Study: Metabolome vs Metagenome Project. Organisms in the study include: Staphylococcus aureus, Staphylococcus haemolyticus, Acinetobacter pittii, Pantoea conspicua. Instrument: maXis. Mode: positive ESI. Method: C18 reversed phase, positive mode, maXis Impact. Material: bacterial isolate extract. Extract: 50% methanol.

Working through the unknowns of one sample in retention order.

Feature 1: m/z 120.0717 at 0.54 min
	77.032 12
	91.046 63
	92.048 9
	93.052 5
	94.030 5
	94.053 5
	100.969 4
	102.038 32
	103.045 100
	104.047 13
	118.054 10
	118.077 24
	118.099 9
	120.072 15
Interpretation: Precursor loses NH3 to 103.045.

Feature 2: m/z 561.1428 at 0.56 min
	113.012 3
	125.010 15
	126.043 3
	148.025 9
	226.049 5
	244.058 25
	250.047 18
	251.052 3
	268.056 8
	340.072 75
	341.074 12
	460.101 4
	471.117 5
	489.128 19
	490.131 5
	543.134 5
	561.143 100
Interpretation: Ranked ion formulas (unconfirmed): C17H30N4O15P+ (95% of fragment height).

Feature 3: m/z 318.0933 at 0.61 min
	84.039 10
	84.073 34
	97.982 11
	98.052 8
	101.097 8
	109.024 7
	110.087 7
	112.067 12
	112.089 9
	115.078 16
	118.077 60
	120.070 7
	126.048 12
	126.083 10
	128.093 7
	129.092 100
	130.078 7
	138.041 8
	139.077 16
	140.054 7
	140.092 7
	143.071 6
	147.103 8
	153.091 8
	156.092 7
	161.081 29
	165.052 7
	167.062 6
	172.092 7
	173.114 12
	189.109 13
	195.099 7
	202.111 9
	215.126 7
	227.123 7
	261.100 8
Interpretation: Fragments with one fitting formula: 140.092 C5H10N5+.

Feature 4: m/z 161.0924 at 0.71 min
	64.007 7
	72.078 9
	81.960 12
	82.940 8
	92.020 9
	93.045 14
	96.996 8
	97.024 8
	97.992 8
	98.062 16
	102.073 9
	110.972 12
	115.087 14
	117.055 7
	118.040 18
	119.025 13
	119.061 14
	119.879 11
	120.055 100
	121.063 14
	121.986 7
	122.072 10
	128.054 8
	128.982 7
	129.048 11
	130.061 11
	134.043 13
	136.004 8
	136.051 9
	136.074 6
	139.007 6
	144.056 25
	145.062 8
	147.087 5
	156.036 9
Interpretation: Precursor loses CH2O2 to 115.087. Fragments with one fitting formula: 120.055 C6H6N3+, 117.055 C5H9O3+, 115.087 C5H11N2O+.

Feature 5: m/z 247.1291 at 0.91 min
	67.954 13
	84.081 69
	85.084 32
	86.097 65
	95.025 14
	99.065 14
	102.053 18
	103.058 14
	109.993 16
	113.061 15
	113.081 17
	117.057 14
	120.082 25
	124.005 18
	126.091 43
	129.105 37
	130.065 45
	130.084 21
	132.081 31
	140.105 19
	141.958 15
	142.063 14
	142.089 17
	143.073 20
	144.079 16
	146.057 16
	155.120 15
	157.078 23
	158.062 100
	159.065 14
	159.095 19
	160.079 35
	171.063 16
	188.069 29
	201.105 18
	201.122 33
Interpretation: Ion formula C10H19N2O5+; adduct and structure open. A better scan would help confirm this. Some main peaks are unassigned, so the spectrum may be mixed.

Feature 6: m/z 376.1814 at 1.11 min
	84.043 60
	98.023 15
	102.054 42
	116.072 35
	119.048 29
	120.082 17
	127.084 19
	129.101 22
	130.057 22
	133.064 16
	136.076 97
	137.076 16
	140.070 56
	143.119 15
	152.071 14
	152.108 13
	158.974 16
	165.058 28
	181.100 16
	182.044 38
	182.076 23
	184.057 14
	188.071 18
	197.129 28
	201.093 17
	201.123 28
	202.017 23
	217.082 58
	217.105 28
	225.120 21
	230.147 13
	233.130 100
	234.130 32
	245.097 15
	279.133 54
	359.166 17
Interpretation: Fragments with one fitting formula: 152.071 C8H10NO2+, 136.076 C8H10NO+, 102.054 C4H8NO2+, 98.023 C4H4NO2+.

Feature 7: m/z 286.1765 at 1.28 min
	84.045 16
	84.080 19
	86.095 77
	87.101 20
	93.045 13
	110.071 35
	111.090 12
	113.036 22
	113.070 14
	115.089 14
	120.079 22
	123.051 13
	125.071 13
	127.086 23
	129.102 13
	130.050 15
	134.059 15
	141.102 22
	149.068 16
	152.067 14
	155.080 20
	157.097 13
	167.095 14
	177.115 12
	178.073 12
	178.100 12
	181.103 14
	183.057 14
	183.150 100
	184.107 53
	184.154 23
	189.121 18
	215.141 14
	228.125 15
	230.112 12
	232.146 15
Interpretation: Precursor loses 3 H2O to 232.146. Fragments with one fitting formula: 130.050 C5H8NO3+, 129.102 C6H13N2O+, 125.071 C6H9N2O+, 110.071 C5H8N3+, 84.080 C5H10N+, 84.045 C4H6NO+.

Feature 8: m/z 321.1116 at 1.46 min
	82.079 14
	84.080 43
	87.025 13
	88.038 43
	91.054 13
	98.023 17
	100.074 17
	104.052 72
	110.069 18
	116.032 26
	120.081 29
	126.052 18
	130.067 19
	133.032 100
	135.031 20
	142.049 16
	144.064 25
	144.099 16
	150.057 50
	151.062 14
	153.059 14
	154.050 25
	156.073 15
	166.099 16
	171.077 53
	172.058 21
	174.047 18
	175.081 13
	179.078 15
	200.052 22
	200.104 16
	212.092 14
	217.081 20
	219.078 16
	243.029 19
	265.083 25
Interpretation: Ion formula probably C12H21N2O6S+.
Peak formulas, by exact mass: m/z 84.080 C5H10N+; m/z 91.054 C7H7+; m/z 98.023 C4H4NO2+; m/z 120.081 C8H10N+; m/z 133.032 C5H9O2S+; m/z 135.031 C7H5NO2+•; m/z 142.049 C6H8NO3+; m/z 154.050 C7H8NO3+; m/z 166.099 C10H14O2+•; m/z 171.077 C7H11N2O3+; m/z 212.092 C10H14NO4+; m/z 217.081 C8H13N2O5+; m/z 219.078 C8H15N2O3S+; m/z 265.083 C9H17N2O5S+ (C3H4O lost)

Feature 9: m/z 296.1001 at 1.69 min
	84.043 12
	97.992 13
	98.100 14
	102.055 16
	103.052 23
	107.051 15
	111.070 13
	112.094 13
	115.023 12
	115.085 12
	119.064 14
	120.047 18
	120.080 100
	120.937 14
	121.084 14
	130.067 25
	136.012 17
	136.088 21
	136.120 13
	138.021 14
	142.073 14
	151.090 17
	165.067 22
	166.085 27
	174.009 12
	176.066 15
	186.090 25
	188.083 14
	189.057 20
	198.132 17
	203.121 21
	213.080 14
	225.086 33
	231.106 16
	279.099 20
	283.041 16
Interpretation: Ion formula probably C14H15N3NaO3+. Another ion of the same compound would help confirm this.

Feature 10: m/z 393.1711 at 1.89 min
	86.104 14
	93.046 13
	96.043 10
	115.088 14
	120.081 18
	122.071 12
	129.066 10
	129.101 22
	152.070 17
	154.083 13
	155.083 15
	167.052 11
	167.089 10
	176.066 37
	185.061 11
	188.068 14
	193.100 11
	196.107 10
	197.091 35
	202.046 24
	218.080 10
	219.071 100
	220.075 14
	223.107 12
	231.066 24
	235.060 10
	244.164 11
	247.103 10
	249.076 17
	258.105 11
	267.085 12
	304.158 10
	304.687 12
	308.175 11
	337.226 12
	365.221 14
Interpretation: Fragments with one fitting formula: 122.071 C6H8N3+, 120.081 C8H10N+.

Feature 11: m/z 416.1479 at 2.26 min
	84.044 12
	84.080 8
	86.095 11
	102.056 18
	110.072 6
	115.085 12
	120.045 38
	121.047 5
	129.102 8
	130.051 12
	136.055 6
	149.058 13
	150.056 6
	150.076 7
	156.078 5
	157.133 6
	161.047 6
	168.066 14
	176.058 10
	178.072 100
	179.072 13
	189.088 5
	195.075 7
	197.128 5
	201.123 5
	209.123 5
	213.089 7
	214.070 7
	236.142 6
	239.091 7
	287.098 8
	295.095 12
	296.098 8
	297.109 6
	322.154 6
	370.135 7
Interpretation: Fragments with one fitting formula: 168.066 C8H10NO3+, 130.051 C5H8NO3+, 102.056 C4H8NO2+, 86.095 C5H12N+, 84.080 C5H10N+, 84.044 C4H6NO+.

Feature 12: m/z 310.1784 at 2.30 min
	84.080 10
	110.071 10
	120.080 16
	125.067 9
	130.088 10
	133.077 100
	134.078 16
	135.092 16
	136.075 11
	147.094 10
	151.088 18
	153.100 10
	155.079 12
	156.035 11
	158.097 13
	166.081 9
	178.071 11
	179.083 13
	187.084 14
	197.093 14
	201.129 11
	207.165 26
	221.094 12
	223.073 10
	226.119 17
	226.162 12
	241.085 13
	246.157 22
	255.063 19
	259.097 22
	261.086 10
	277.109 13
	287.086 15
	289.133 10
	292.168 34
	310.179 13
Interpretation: Precursor loses H2O to 292.168. Fragments with one fitting formula: 158.097 C11H12N+, 120.080 C8H10N+, 110.071 C5H8N3+.

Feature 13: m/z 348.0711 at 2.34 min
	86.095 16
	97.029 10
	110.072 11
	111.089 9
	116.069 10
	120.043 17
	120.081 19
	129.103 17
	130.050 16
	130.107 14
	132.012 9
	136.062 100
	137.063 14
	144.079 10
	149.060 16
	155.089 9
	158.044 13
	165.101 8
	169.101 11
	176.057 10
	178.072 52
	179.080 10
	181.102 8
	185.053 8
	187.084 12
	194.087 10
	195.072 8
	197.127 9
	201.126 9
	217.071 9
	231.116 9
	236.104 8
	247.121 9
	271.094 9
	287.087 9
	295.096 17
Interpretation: Ion formula probably C10H15N5O7P+. A better scan would help confirm this.
Structure candidates for C10H14N5O7P [M+H]+, most likely first: adenosine 5'-monophosphate, Nc1ncnc2c1ncn2C1OC(COP(=O)(O)O)C(O)C1O (22%); 2'-Adenylic acid, Nc1ncnc2c1ncn2C1OC(CO)C(O)C1OP(=O)(O)O (3%); 7-(5-O-phosphono-ribofuranosyl)-7H-purin-2-amine, N=c1nc2ncn(C3OC(COP(=O)(O)O)C(O)C3O)c2c[nH]1 (3%); not listed (72%)
Peak formulas, by exact mass: m/z 97.029 C5H5O2+; m/z 120.081 C8H10N+; m/z 129.103 C6H13N2O+; m/z 130.050 C5H8NO3+; m/z 136.062 C5H6N5+; m/z 158.044 C6H8NO4+; m/z 176.057 C7H6N5O+; m/z 178.072 C7H8N5O+

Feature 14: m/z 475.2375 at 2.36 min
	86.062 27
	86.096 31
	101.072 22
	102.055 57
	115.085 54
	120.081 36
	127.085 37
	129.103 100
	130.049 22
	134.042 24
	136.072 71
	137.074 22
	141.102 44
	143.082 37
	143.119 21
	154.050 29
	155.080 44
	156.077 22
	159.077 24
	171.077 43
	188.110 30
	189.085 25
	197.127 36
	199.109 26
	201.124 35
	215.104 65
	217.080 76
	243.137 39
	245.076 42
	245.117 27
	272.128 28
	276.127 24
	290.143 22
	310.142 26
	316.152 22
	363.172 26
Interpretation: Fragments with one fitting formula: 143.119 C7H15N2O+, 130.049 C5H8NO3+, 129.103 C6H13N2O+, 120.081 C8H10N+, 102.055 C4H8NO2+, 86.096 C5H12N+.

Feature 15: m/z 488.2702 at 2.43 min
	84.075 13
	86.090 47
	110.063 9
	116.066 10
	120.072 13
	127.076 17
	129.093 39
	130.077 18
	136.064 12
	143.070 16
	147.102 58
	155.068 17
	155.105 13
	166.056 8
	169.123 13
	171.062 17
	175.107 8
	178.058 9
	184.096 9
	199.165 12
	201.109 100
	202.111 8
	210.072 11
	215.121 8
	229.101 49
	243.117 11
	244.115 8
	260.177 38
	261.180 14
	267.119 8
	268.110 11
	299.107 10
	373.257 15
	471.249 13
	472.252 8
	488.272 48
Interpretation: Fragments with one fitting formula: 147.102 C7H15O3+, 143.070 C7H11O3+, 127.076 C7H11O2+.
